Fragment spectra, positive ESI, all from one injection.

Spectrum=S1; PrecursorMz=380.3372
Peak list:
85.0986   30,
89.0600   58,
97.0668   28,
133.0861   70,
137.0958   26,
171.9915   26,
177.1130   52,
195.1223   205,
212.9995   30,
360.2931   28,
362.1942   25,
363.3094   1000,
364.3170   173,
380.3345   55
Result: Precursor loses NH3 to 363.3094. [M+NH4]+ of C20H42O5; probably 3,6,9,12-Tetraoxatetracosan-1-ol, CCCCCCCCCCCCOCCOCCOCCOCCO or a near isomer. A better scan would help confirm this. Estimated probability 0.76. Retention 6.6 min.
Structure candidates for C20H42O5 [M+NH4]+, most likely first: 3,6,9,12-Tetraoxatetracosan-1-ol, CCCCCCCCCCCCOCCOCCOCCOCCO: 0.76 | other: 0.24

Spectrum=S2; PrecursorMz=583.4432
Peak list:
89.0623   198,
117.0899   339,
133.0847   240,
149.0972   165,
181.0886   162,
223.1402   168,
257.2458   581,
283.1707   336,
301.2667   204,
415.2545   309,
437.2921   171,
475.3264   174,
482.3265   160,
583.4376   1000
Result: Tentative composition C30H63O10+. A better scan would help confirm this. Retention 6.6 min.

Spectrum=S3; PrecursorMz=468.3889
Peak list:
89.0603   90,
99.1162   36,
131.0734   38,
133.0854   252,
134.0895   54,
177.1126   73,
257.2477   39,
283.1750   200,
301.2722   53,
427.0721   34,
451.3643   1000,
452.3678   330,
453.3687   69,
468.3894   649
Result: Precursor loses NH3 to 451.3643. Tentatively Hexaethylene glycol monododecyl ether, CCCCCCCCCCCCOCCOCCOCCOCCOCCOCCO or a related isomer (C24H50O7, [M+NH4]+). Class: Organooxygen compounds. Estimated probability 0.67. Retention 6.6 min.
Structure candidates for C24H50O7 [M+NH4]+, most likely first: Hexaethylene glycol monododecyl ether, CCCCCCCCCCCCOCCOCCOCCOCCOCCOCCO: 0.67 | other: 0.33

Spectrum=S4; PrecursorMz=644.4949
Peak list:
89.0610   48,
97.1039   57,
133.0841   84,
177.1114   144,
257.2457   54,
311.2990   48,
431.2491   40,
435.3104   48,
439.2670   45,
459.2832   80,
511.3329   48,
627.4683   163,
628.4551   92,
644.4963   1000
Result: Precursor loses NH3 to 627.4683. Main product ions: 627.4683 C32H67O11+, 257.2457 C16H33O2+, 177.1114 C8H17O4+. Tentative composition C32H70NO11+. Retention 6.5 min.

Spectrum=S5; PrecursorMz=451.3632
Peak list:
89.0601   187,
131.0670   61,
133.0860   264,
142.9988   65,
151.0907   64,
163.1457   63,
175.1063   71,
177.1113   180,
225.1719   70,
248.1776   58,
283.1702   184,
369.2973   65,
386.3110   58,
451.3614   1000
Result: Ion C24H51O7+, likely [M+H]+ of C24H50O7; structure open. Retention 6.6 min.

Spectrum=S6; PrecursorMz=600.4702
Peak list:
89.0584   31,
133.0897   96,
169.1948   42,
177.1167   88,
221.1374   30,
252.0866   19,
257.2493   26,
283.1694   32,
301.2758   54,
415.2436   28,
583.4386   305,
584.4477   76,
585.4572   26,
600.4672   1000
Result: Main product ions: 583.4386 C30H63O10+, 283.1694 C19H23O2+, 169.1948 C12H25+. Tentative composition C30H66NO10+. Estimated probability 0.90. Retention 6.6 min.

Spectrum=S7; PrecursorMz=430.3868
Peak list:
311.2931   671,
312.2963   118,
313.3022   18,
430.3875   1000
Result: Tentatively bis(2-hydroxyethyl)-methyl-(2-octadecanoyloxyethyl)azanium, CCCCCCCCCCCCCCCCCC(=O)OCC[N+](C)(CCO)CCO or a related isomer (C25H52NO4, [M]+). Estimated probability 0.62. Retention 6.5 min.
Structure candidates, most likely first: bis(2-hydroxyethyl)-methyl-(2-octadecanoyloxyethyl)azanium, CCCCCCCCCCCCCCCCCC(=O)OCC[N+](C)(CCO)CCO as [M]+: 0.62 | 2-(2-prop-2-enoxyethoxy)ethyl octadecanoate, C=CCOCCOCCOC(=O)CCCCCCCCCCCCCCCCC as [M+NH4]+: 0.04 | 2-[2-[2-(methylamino)ethoxy]ethoxy]ethyl octadecanoate, CCCCCCCCCCCCCCCCCC(=O)OCCOCCOCCNC as [M+H]+: 0.03 | other: 0.31

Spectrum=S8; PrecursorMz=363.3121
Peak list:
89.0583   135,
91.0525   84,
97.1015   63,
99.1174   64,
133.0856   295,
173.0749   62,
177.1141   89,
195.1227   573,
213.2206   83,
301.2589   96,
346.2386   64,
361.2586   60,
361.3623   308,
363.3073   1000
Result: Main product ions: 213.2206 C14H29O+, 195.1227 C8H19O5+, 99.1174 C7H15+. Tentatively 3,6,9,12-Tetraoxatetracosan-1-ol, CCCCCCCCCCCCOCCOCCOCCOCCO or a related isomer (C20H42O5, [M+H]+). Estimated probability 0.58. Retention 6.6 min.
Structure candidates for C20H42O5 [M+H]+, most likely first: 3,6,9,12-Tetraoxatetracosan-1-ol, CCCCCCCCCCCCOCCOCCOCCOCCO: 0.21 | other: 0.79

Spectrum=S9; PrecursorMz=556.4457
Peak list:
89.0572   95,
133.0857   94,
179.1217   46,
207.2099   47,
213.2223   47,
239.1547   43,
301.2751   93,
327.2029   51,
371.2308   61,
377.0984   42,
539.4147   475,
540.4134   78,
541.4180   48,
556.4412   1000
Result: Ion C28H62NO9+, likely [M+NH4]+ of C28H58O9; structure open. A better scan would help confirm this. Estimated probability 0.80. Retention 6.6 min.
Structure candidates for C28H58O9 [M+NH4]+, most likely first: Octaethylene glycol monododecyl ether, CCCCCCCCCCCCOCCOCCOCCOCCOCCOCCOCCOCCO: 0.34 | other: 0.66

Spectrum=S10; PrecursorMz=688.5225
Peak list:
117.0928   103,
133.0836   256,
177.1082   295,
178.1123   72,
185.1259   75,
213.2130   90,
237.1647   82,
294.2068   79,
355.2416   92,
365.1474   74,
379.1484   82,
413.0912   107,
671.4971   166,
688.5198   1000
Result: Precursor loses NH3 to 671.4971. Tentative composition C34H74NO12+. A better scan would help confirm this. Retention 6.5 min.

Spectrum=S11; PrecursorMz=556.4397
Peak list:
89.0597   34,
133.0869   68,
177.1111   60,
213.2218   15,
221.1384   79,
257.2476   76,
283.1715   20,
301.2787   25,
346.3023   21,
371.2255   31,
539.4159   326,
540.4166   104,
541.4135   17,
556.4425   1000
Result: Precursor loses NH3 to 539.4159. Main product ions: 539.4159 C28H59O9+, 257.2476 C16H33O2+, 221.1384 C10H21O5+, 177.1111 C8H17O4+, 133.0869 C6H13O3+, 89.0597 C4H9O2+. Tentatively Octaethylene glycol monododecyl ether, CCCCCCCCCCCCOCCOCCOCCOCCOCCOCCOCCOCCO or a related isomer (C28H58O9, [M+NH4]+). Estimated probability 0.58. Retention 6.6 min.
Structure candidates for C28H58O9 [M+NH4]+, most likely first: Octaethylene glycol monododecyl ether, CCCCCCCCCCCCOCCOCCOCCOCCOCCOCCOCCOCCO: 0.58 | other: 0.42

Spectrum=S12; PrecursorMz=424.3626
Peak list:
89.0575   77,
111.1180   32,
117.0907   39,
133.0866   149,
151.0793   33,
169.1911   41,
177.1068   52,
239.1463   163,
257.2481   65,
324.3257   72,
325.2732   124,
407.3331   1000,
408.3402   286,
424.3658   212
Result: [M+NH4]+ of C22H46O6; probably Laureth-5, CCCCCCCCCCCCOCCOCCOCCOCCOCCO or a near isomer. A better scan would help confirm this. Estimated probability 0.76. Retention 6.6 min.
Structure candidates for C22H46O6 [M+NH4]+, most likely first: Laureth-5, CCCCCCCCCCCCOCCOCCOCCOCCOCCO: 0.76 | other: 0.24

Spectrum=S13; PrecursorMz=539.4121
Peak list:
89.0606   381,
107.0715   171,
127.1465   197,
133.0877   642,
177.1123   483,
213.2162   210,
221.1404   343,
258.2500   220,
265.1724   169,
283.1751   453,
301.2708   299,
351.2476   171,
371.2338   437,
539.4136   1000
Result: Fragment formulas: 283.1751 C12H27O7+, 177.1123 C8H17O4+, 89.0606 C4H9O2+. Tentative composition C28H59O9+. Retention 6.6 min.

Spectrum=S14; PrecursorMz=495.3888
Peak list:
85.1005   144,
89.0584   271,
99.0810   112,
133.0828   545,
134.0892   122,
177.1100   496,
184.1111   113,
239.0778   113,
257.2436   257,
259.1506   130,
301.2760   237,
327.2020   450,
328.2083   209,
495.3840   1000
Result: Low-mass fragments fit 99.0810 C6H11O+, 89.0584 C4H9O2+, 85.1005 C6H13+. No confident formula. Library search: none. Retention 6.6 min.

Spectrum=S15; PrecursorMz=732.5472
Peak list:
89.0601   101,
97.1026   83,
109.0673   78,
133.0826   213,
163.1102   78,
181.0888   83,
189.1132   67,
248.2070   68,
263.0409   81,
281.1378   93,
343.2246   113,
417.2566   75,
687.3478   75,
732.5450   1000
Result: Main product ions: 343.2246 C22H31O3+, 281.1378 C15H21O5+, 263.0409 C9H11O9+, 89.0601 C4H9O2+. Tentative composition C36H78NO13+. Retention 6.5 min.

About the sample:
Source: Homo sapiens
Instrument: maXis
Preparation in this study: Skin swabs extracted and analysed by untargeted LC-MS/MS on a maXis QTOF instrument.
Sample metadata: material: skin swab; clinical group: healthy
Dataset: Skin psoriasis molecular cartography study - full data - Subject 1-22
Tags: Skin, Psoriasis
